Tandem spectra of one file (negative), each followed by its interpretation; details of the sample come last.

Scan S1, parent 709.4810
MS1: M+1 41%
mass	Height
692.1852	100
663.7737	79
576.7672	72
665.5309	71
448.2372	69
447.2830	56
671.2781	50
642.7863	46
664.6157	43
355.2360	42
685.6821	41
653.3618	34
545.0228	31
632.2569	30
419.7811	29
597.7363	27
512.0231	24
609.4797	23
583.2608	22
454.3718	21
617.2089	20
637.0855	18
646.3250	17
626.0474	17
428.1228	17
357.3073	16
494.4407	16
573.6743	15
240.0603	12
Tentative composition C40H70O8P-. A better scan would help confirm this. Much of the strong signal is not assigned to this ion. Retention 66.5 min. Energy setting: 35.

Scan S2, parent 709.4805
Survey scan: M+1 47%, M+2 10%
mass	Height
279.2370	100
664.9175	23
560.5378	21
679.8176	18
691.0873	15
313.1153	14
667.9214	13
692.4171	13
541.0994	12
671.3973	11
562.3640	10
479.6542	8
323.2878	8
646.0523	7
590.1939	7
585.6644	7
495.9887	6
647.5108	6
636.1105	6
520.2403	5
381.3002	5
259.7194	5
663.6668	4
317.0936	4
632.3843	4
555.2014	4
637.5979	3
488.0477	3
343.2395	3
Tentative composition C40H70O8P-. Much of the strong signal is not assigned to this ion. Retention 66.6 min. Energy setting: 35.

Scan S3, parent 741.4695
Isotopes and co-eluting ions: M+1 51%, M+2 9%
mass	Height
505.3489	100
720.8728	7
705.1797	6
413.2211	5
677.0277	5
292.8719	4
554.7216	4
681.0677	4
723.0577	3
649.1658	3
Ranked ion formulas (unconfirmed): C42H65N2O9- 0.11. Retention 67.0 min. Energy setting: 35.

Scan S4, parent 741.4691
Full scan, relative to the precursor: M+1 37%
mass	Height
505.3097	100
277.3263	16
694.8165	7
Ranked ion formulas (unconfirmed): C40H70O10P- 0.30. Retention 67.3 min. Energy setting: 35.

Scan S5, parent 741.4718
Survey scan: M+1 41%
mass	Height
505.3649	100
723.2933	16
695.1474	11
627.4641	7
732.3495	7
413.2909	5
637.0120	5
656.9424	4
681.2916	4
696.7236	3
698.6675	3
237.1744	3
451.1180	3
Tentative composition C40H70O10P-. Confidence 0.57. Retention 67.5 min. Energy setting: 35.
Peak formulas, by exact mass: 627.4641 = C39H63O6-; 505.3649 = C27H54O6P-; 413.2909 = C23H41O6-

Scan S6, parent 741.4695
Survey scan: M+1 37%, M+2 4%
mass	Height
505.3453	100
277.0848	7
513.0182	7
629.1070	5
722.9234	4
Ranked ion formulas (unconfirmed): C40H70O10P- 0.56. If right, neutral C40H71O10P, [M-H]-. If C40H70O10P-: main product ions: 505.3453 C30H50O4P-, 277.0848 C11H18O6P-. Retention 67.8 min. Energy setting: 35.

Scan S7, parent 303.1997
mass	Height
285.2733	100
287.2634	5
Tentative composition C16H31O3S-. A better scan would help confirm this. Much of the strong signal is not assigned to this ion. Retention 68.0 min. Energy setting: 35.

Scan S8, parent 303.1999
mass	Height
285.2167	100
Tentative composition C16H31O3S-. A better scan would help confirm this. Much of the strong signal is not assigned to this ion. Retention 68.1 min. Energy setting: 35.

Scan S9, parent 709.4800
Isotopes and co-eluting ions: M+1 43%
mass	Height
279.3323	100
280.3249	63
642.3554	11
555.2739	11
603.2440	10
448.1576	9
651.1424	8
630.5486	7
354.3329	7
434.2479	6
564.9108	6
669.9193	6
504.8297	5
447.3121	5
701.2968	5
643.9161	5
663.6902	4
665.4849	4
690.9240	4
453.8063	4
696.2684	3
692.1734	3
Tentative composition C40H70O8P-. A better scan would help confirm this. Much of the strong signal is not assigned to this ion. Retention 68.1 min. Energy setting: 35.

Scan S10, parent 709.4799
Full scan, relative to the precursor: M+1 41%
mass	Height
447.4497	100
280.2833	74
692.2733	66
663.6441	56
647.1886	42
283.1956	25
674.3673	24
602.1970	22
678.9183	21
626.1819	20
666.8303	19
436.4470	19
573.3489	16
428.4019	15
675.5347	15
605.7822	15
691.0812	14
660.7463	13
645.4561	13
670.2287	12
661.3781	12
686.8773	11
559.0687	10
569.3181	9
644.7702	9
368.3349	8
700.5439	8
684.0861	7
Tentative composition C40H70O8P-. A better scan would help confirm this. Much of the strong signal is not assigned to this ion. Retention 68.3 min. Energy setting: 35.

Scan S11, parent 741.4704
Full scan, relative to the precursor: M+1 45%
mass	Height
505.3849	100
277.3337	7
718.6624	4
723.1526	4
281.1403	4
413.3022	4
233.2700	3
Ranked ion formulas (unconfirmed): C42H65N2O9- 0.15; C47H65O7- 0.10. Retention 68.8 min. Energy setting: 35.

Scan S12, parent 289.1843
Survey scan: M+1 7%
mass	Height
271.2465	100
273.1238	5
Tentative composition C15H29O3S-. A better scan would help confirm this. Much of the strong signal is not assigned to this ion. Retention 68.8 min. Energy setting: 35.

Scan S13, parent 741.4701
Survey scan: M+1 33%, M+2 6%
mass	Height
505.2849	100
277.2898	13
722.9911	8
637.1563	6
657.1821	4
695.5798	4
Ranked ion formulas (unconfirmed): C42H65N2O9- 0.11. Retention 68.9 min. Energy setting: 35.

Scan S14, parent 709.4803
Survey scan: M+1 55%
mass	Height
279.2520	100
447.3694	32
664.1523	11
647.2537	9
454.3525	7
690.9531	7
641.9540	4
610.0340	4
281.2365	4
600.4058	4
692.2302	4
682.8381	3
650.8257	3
Tentative composition C40H70O8P-. A better scan would help confirm this. Much of the strong signal is not assigned to this ion. Retention 69.2 min. Energy setting: 35.

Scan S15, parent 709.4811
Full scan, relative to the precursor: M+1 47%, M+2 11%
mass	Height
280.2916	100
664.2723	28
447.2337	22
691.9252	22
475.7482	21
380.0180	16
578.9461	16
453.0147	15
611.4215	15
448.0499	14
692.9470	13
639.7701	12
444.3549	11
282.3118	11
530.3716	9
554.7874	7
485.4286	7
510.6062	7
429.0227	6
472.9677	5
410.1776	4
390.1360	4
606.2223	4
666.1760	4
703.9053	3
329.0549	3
Tentative composition C40H70O8P-. Much of the strong signal is not assigned to this ion. Retention 69.3 min. Energy setting: 35.

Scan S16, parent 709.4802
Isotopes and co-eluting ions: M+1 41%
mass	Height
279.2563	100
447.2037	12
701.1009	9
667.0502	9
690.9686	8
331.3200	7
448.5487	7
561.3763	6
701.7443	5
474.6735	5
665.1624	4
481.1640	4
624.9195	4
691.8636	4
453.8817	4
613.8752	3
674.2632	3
Ranked ion formulas (unconfirmed): C42H65N2O7- 0.08. Retention 69.7 min. Energy setting: 35.

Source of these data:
Instrument: LTQ-FT (Thermo Fisher Scientific)
Sample: blank injection
Data set: LC-MS analysis of parsley
